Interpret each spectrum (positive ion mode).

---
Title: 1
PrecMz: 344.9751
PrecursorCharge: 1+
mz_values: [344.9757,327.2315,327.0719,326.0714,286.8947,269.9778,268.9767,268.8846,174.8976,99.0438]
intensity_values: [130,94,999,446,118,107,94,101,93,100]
By mass alone: 99.0438 C5H7O2+. Formula: undetermined. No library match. It comes off at 7.2 min.

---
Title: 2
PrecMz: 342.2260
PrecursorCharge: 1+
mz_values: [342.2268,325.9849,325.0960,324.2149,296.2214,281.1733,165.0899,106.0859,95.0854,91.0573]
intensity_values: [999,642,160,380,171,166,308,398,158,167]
Tentative composition C18H32NO5+. Confidence 0.80. It comes off at 7.3 min.
Peak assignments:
- 95.0854: C7H11+
- 106.0859: C4H12NO2+
- 165.0899: C10H13O2+
- 281.1733: C16H25O4+
- 296.2214: C17H30NO3+
- 324.2149: C18H30NO4+
- 342.2268: C18H32NO5+ precursor

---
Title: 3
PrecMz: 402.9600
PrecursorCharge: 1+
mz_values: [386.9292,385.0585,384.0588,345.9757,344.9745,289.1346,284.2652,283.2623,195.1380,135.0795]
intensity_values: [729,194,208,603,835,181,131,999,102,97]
Reads as inorganic or metal-containing ion. A better scan would help confirm this. Confidence 0.74. It comes off at 7.3 min.

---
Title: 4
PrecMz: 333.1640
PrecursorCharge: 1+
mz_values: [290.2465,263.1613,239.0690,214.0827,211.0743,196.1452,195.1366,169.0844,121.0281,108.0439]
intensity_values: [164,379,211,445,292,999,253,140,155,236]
By mass alone: 108.0439 C6H6NO+. Formula: undetermined. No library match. It comes off at 7.3 min.

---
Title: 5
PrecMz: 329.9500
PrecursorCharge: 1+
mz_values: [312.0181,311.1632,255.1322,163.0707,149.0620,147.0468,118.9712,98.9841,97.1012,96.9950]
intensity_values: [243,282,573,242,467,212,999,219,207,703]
By mass alone: 97.1012 C7H13+. Formula: undetermined. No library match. It comes off at 7.4 min.

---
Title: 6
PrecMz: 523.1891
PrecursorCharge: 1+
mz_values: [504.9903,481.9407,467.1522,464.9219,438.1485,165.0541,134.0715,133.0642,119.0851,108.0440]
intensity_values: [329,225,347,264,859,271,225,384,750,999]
By mass alone: 119.0851 C9H11+, 108.0440 C6H6NO+. Formula: undetermined. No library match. It comes off at 7.6 min.

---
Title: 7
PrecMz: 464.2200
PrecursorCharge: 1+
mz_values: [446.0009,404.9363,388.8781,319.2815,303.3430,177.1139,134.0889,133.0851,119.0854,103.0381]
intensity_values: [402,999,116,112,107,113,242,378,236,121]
By mass alone: 133.0851 C6H13O3+, 119.0854 C9H11+, 103.0381 C4H7O3+. Commonly read as 133.0851 (polyethylene glycol unit), though other structures fit. Formula: undetermined. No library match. It comes off at 7.7 min.

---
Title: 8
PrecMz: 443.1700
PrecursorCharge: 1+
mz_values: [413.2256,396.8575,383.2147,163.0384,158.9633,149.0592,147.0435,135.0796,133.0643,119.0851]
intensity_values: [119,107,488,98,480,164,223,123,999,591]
By mass alone: 135.0796 C9H11O+, 119.0851 C9H11+. Formula: undetermined. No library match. It comes off at 7.8 min.

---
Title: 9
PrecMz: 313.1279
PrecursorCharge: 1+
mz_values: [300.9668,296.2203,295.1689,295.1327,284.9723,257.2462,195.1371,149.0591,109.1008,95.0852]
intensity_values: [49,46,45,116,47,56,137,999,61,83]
By mass alone: 109.1008 C8H13+, 95.0852 C7H11+. Ranked ion formulas (unconfirmed): C16H17N4O3+, score 0.26; C15H21O7+, score 0.10. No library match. It comes off at 7.9 min.

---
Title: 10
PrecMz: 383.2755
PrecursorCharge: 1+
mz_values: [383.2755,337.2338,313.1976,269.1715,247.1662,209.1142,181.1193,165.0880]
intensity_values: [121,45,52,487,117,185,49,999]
Ranked ion formulas (unconfirmed): C20H40NaO5+, score 0.09. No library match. It comes off at 7.9 min.

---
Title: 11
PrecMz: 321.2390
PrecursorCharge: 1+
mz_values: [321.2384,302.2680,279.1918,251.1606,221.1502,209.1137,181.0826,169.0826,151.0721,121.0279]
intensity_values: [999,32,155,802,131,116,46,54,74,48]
Losses from the precursor: C3H6 to 279.1918. Ranked ion formulas (unconfirmed): C18H34NaO3+, score 0.10. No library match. It comes off at 7.9 min.

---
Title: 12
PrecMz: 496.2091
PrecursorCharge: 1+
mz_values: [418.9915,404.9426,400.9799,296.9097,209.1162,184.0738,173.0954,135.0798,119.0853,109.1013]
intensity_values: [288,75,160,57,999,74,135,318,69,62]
By mass alone: 135.0798 C9H11O+, 119.0853 C9H11+, 109.1013 C8H13+. Ranked ion formulas (unconfirmed): C23H34N3O7S+, score 0.14. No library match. It comes off at 8.0 min.

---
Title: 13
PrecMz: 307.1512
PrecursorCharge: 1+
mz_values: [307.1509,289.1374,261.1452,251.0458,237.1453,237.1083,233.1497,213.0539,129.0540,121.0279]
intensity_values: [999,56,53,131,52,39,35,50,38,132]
Losses from the precursor: CH2O2 to 261.1452. By mass alone: 129.0540 C6H9O3+. Formula: undetermined. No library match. It comes off at 8.0 min.

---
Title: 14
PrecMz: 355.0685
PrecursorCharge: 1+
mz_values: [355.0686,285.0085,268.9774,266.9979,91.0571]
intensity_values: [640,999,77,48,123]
Reads as siloxane background ion. Confidence 0.95. It comes off at 8.1 min.

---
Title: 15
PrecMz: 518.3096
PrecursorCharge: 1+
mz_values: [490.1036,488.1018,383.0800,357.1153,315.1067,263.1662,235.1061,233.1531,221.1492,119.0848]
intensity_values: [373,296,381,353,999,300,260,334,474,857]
By mass alone: 119.0848 C9H11+. Formula: undetermined. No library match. It comes off at 8.5 min.

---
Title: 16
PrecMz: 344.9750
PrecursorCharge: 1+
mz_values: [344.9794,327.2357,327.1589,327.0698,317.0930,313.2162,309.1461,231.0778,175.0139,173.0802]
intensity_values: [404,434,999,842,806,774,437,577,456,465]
Formula: undetermined. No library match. It comes off at 8.5 min.

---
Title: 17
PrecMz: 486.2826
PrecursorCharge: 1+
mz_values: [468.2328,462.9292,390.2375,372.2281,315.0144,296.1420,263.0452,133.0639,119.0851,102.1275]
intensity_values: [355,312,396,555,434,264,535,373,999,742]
By mass alone: 119.0851 C9H11+, 102.1275 C6H16N+. Formula: undetermined. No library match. It comes off at 8.6 min.

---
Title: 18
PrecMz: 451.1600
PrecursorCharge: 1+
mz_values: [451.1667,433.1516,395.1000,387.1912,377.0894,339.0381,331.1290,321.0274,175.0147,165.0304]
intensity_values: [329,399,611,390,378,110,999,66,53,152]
Ranked ion formulas (unconfirmed): C21H28N2O7P+, score 0.60; C22H28ClN2O6+, score 0.08. If right, neutral C21H27N2O7P, [M+H]+. Assuming C21H28N2O7P+: main product ions: 433.1516 C21H26N2O6P+, 395.1000 C17H20N2O7P+, 377.0894 C17H18N2O6P+, 175.0147 C6H8O4P+, 165.0304 C5H10O4P+. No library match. It comes off at 8.6 min.

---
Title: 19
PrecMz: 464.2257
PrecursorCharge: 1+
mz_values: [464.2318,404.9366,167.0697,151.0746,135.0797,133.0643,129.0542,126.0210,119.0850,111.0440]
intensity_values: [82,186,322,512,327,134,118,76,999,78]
Tentative composition C24H34NO8+. Confidence 0.86. It comes off at 8.7 min.
Peak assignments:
- 111.0440: C6H7O2+
- 119.0850: C9H11+
- 129.0542: C6H9O3+
- 133.0643: C9H9O+
- 135.0797: C9H11O+
- 151.0746: C9H11O2+
- 167.0697: C9H11O3+
- 464.2318: C24H34NO8+ precursor

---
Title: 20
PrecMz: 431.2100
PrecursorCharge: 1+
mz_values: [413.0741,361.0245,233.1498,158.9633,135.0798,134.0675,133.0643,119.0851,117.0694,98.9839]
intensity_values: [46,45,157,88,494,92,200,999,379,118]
By mass alone: 135.0798 C9H11O+, 119.0851 C9H11+, 117.0694 C9H9+. Formula: undetermined. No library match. It comes off at 8.9 min.

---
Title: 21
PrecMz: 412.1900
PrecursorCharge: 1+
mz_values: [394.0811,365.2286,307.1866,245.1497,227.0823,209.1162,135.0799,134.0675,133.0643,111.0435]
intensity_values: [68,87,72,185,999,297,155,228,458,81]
By mass alone: 135.0799 C9H11O+, 111.0435 C6H7O2+. Formula: undetermined. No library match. It comes off at 8.9 min.

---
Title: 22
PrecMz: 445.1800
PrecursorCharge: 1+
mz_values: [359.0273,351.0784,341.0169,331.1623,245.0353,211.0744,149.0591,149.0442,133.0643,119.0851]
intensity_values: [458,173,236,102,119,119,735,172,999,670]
By mass alone: 149.0442 C5H9O5+, 119.0851 C9H11+. Ranked ion formulas (unconfirmed): C19H29N2O10+, score 0.22. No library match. It comes off at 8.9 min.

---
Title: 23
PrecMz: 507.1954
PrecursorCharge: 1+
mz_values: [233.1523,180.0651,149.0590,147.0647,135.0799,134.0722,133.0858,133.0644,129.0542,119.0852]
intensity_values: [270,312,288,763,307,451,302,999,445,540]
By mass alone: 147.0647 C6H11O4+, 135.0799 C9H11O+, 133.0858 C6H13O3+, 129.0542 C6H9O3+, 119.0852 C9H11+. Commonly read as 133.0858 (polyethylene glycol unit), though other structures fit. Formula: undetermined. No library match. It comes off at 9.1 min.

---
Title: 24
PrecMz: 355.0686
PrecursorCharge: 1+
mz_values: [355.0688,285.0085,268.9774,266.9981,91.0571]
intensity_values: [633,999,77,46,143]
Reads as siloxane background ion. Confidence 0.95. It comes off at 9.2 min.

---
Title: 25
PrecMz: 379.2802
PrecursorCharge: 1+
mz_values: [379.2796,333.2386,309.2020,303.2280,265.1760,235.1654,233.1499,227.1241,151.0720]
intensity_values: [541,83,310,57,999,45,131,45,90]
Ranked ion formulas (unconfirmed): C21H40NaO4+, score 0.21. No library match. It comes off at 9.2 min.

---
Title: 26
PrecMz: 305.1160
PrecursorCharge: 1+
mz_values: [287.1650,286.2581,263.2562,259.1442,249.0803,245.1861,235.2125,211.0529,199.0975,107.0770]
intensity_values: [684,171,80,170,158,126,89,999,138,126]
Ion formula C20H17O3+; adduct and structure open. A better scan would help confirm this. Much of the strong signal is not assigned to this ion. It comes off at 9.3 min.

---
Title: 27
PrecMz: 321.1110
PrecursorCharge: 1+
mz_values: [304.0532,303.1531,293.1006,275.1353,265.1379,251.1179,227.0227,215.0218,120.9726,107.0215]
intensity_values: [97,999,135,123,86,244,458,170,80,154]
Ion formula C20H17O4+; adduct and structure open. A better scan would help confirm this. Much of the strong signal is not assigned to this ion. It comes off at 9.3 min.

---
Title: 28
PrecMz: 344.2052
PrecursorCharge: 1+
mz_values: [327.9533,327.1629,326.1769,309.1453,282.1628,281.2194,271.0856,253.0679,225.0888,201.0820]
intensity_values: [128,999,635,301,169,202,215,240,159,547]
Tentative composition C17H30NO6+. A better scan would help confirm this. Much of the strong signal is not assigned to this ion. It comes off at 9.3 min.

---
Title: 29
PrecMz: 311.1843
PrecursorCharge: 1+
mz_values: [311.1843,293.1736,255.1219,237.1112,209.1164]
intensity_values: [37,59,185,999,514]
C17H27O5+; most likely C17H26O5 as [M+H]+. No structure assigned. Confidence 0.83. It comes off at 9.4 min.
Peak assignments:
- 209.1164: C12H17O3+
- 237.1112: C13H17O4+
- 255.1219: C13H19O5+
- 293.1736: C17H25O4+
- 311.1843: C17H27O5+ precursor

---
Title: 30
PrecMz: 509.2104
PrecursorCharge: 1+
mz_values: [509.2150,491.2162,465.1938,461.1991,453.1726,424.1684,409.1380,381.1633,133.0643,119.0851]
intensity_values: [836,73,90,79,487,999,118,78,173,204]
By mass alone: 119.0851 C9H11+. Formula: undetermined. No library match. It comes off at 9.7 min.

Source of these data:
Species: Homo sapiens
Acquired on: LTQ Orbitrap Velos
Preparation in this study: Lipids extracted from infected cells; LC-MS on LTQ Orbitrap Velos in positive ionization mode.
This injection: time: 12 h post-infection; treatment: mock infection; method: lipidomics, positive ionization, LTQ Orbitrap Velos; dose: MOI 5; strain: 2B4; material: cells
Data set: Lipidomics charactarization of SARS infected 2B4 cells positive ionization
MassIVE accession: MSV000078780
